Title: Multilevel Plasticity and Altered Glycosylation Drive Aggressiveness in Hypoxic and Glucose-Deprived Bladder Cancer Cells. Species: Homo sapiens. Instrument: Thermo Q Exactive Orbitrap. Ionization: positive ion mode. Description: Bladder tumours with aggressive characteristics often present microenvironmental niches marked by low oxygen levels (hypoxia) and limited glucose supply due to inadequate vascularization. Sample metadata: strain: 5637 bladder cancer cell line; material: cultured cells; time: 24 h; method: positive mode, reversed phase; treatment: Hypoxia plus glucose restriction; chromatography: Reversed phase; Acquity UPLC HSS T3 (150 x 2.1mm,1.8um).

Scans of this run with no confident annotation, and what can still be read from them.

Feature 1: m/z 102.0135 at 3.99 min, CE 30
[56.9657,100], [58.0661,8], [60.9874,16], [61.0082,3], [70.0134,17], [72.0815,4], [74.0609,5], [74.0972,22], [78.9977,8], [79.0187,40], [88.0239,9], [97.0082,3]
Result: Not annotated. The spectrum may be mixed.

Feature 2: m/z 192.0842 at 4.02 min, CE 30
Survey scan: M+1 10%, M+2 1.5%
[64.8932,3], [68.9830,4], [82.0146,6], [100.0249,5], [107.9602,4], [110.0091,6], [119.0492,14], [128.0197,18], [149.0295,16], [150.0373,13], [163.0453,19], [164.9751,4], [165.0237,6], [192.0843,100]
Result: Precursor loses C3H6 to 150.0373. Ion formula probably C11H14NS+. The call may need more than this one scan.

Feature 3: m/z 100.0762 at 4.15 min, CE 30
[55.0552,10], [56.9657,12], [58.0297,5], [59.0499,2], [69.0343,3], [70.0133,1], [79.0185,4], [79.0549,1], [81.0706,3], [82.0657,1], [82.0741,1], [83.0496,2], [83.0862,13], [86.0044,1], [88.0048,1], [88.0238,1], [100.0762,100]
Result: Precursor loses C3H6 to 58.0297, CH3NO to 55.0552. Ion formula probably C5H10NO+. The spectrum may be mixed.

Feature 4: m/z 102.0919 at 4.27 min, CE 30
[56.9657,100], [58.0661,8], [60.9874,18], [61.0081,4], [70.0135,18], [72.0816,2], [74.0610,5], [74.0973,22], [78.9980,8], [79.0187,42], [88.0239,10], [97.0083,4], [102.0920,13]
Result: Ion formula probably C5H12NO+. The call may need more than this one scan. Much of the strong signal is not assigned to this ion. The spectrum may be mixed.

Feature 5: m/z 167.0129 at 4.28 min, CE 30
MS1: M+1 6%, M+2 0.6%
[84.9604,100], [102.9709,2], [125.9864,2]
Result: Reads as inorganic or metal-containing ion. (p = 0.80)

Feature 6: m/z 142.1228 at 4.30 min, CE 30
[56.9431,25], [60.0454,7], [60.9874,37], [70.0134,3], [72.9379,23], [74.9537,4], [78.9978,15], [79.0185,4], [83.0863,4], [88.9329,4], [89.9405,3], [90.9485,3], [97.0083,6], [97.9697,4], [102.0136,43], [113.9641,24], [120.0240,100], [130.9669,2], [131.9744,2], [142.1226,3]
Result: Ion formula probably C8H16NO+. The call may need more than this one scan. Much of the strong signal is not assigned to this ion. The spectrum may be mixed.

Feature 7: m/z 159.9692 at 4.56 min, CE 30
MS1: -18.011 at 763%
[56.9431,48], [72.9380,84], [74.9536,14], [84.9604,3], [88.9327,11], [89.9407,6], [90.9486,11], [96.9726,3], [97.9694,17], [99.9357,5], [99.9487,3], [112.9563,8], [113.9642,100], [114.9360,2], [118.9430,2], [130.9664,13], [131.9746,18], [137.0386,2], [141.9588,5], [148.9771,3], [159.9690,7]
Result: Reads as inorganic or metal-containing ion. (p = 0.80)

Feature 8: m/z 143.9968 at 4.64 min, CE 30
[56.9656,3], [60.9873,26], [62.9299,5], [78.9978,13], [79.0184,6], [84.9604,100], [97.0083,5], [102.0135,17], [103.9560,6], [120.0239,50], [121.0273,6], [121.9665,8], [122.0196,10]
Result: Reads as inorganic or metal-containing ion. (p = 0.80) The spectrum may be mixed.

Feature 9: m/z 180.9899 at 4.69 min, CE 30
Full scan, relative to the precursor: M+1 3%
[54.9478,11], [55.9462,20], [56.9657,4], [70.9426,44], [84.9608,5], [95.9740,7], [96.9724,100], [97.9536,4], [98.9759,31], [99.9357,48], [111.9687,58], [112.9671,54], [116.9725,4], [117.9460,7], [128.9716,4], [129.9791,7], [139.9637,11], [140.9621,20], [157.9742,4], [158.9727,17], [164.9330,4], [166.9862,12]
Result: Reads as inorganic or metal-containing ion. (p = 0.80)

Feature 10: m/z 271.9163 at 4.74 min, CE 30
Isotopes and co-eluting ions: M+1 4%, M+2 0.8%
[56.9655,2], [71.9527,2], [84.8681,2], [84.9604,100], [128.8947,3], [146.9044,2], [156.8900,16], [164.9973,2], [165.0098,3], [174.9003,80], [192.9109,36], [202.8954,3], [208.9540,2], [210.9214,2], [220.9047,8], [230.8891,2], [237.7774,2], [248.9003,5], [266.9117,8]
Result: Reads as inorganic or metal-containing ion. (p = 0.80)

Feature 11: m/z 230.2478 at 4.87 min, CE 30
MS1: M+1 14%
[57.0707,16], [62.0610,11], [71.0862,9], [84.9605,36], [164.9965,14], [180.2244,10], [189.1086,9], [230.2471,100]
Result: By mass alone: 71.0862 C5H11+, 62.0610 C2H8NO+, 57.0707 C4H9+.

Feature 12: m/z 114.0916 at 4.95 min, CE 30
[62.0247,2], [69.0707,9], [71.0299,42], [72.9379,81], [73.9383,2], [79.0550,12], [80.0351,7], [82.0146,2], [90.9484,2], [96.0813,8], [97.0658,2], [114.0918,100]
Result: Ion formula probably C6H12NO+. The call may need more than this one scan. Much of the strong signal is not assigned to this ion. The spectrum may be mixed.

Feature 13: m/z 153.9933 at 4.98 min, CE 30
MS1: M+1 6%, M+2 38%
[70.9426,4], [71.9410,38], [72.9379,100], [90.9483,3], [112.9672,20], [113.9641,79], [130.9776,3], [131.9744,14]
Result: Reads as inorganic or metal-containing ion. (p = 0.80)

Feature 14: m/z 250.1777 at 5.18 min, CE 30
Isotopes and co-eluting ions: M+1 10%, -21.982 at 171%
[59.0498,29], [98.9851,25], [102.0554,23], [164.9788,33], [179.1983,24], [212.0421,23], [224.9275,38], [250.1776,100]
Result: The ion is C13H25NNaO2+. This ion alone may not settle the call.

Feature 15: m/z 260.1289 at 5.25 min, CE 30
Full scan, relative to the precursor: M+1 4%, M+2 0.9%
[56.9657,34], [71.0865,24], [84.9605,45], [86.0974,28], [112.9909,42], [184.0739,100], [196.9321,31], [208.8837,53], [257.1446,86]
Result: Reads as multiply charged ion. This ion alone may not settle the call. (p = 0.90)
